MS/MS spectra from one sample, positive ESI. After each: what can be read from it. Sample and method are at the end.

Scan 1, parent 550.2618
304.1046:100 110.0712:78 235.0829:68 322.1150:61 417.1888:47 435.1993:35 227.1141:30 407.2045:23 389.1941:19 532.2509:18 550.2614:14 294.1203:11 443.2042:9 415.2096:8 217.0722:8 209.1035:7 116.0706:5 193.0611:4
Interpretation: Ion C24H36N7O8+, likely [M+H]+ of C24H35N7O8; structure open. A better scan would help confirm this. tR 2.8 min.
Assigned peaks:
550.2614 = C24H36N7O8+ (precursor)
532.2509 = C24H34N7O7+
443.2042 = C21H27N6O5+
435.1993 = C19H27N6O6+
322.1150 = C13H16N5O5+
304.1046 = C13H14N5O4+
294.1203 = C12H16N5O4+
235.0829 = C10H11N4O3+
227.1141 = C9H15N4O3+
217.0722 = C10H9N4O2+
209.1035 = C9H13N4O2+
193.0611 = C9H9N2O3+
116.0706 = C5H10NO2+
110.0712 = C5H8N3+

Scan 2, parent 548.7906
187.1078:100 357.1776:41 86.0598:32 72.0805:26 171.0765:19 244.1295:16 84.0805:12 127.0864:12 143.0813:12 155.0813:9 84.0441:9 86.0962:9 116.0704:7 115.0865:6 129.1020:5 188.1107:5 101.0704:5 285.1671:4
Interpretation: Low-mass fragments fit 171.0765 C7H11N2O3+, 155.0813 C7H11N2O2+, 143.0813 C6H11N2O2+, 129.1020 C6H13N2O+, 127.0864 C6H11N2O+, 116.0704 C5H10NO2+, 115.0865 C5H11N2O+, 86.0962 C5H12N+, 86.0598 C4H8NO+, 84.0805 C5H10N+, 84.0441 C4H6NO+, 72.0805 C4H10N+. tR 2.8 min.

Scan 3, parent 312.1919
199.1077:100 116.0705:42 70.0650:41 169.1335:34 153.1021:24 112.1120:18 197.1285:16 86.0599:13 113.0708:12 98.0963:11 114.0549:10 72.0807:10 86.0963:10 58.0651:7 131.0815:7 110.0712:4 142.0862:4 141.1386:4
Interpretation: Ion C15H26N3O4+, likely [M+H]+ of C15H25N3O4; structure open. Likely class: Carboxylic acids and derivatives. tR 2.8 min.
Ranked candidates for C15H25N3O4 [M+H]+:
0.14 CC(C)CC1NC(C)N(CC(=O)N2CCCC2C(=O)O)C1=O (in silico)
0.03 CC=C(NC(=O)C(N)CC(C)C)C(=O)N1CCCC1C(=O)O (in silico)
0.83 not listed
Assigned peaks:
199.1077 = C9H15N2O3+
197.1285 = C10H17N2O2+
169.1335 = C9H17N2O+
153.1021 = C8H13N2O+
142.0862 = C7H12NO2+
141.1386 = C8H17N2+
131.0815 = C5H11N2O2+
116.0705 = C5H10NO2+
114.0549 = C5H8NO2+
113.0708 = C5H9N2O+
112.1120 = C7H14N+
110.0712 = C5H8N3+
98.0963 = C6H12N+
86.0963 = C5H12N+
86.0599 = C4H8NO+
72.0807 = C4H10N+
70.0650 = C4H8N+
58.0651 = C3H8N+

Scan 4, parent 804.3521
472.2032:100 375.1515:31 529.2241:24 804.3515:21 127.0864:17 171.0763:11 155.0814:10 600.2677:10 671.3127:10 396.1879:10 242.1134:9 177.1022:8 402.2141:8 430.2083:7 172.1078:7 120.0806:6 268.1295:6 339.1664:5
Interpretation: Low-mass fragments fit 172.1078 C7H14N3O2+, 171.0763 C7H11N2O3+, 155.0814 C7H11N2O2+, 127.0864 C6H11N2O+, 120.0806 C8H10N+. tR 2.8 min.

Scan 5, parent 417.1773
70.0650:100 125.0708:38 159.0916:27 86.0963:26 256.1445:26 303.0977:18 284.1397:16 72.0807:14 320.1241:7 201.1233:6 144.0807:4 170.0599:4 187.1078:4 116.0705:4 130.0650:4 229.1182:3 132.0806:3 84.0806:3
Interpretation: Likely O=C(O)CC(NC(=O)C(Cc1c[nH]c2ccccc12)NC(=O)C1CCCN1)C(=O)O or a close isomer (C20H24N4O6, [M+H]+). Likely class: Peptidomimetics. tR 2.9 min.
Ranked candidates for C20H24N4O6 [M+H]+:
0.72 O=C(O)CC(NC(=O)C(Cc1c[nH]c2ccccc12)NC(=O)C1CCCN1)C(=O)O
0.28 not listed
Assigned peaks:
320.1241 = C15H18N3O5+
303.0977 = C15H15N2O5+
284.1397 = C16H18N3O2+
256.1445 = C15H18N3O+
201.1233 = C9H17N2O3+
187.1078 = C8H15N2O3+
170.0599 = C11H8NO+
159.0916 = C10H11N2+
144.0807 = C10H10N+
130.0650 = C9H8N+
125.0708 = C6H9N2O+
116.0705 = C5H10NO2+
86.0963 = C5H12N+
72.0807 = C4H10N+
70.0650 = C4H8N+

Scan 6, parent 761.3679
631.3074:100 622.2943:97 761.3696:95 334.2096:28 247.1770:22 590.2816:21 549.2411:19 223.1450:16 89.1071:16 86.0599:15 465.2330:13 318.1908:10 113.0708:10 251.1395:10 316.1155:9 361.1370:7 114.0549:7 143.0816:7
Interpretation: Low-mass fragments fit 143.0816 C6H11N2O2+, 114.0549 C5H8NO2+, 113.0708 C5H9N2O+, 89.1071 C4H13N2+, 86.0599 C4H8NO+. tR 2.9 min.

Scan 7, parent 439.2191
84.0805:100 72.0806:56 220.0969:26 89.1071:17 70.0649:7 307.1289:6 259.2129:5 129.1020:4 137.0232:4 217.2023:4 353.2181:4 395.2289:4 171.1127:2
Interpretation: Best ion formula, uncertain: C20H31N4O7+. Another ion of the same compound would help confirm this. tR 2.9 min.
Assigned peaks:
307.1289 = C15H19N2O5+
259.2129 = C12H27N4O2+
220.0969 = C12H14NO3+
129.1020 = C6H13N2O+
89.1071 = C4H13N2+
84.0805 = C5H10N+
72.0806 = C4H10N+
70.0649 = C4H8N+

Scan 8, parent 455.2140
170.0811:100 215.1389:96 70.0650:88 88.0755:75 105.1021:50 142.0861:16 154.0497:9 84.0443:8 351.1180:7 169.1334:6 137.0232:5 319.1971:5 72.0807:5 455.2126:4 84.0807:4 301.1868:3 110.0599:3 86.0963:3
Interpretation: Best ion formula, uncertain: C20H31N4O8+. tR 2.9 min.
Assigned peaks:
455.2126 = C20H31N4O8+ (precursor)
351.1180 = C16H19N2O7+
319.1971 = C13H27N4O5+
215.1389 = C10H19N2O3+
170.0811 = C8H12NO3+
169.1334 = C9H17N2O+
154.0497 = C7H8NO3+
142.0861 = C7H12NO2+
137.0232 = C7H5O3+
105.1021 = C4H13N2O+
88.0755 = C4H10NO+
84.0807 = C5H10N+
84.0443 = C4H6NO+
72.0807 = C4H10N+
70.0650 = C4H8N+

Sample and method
Organism or sample type: Burkholderia
Mass spectrometer: Orbitrap ID-X
Medium: M9
Method: Orbitrap ID-X LC-MS/MS
Extract: XAD resin
Dataset: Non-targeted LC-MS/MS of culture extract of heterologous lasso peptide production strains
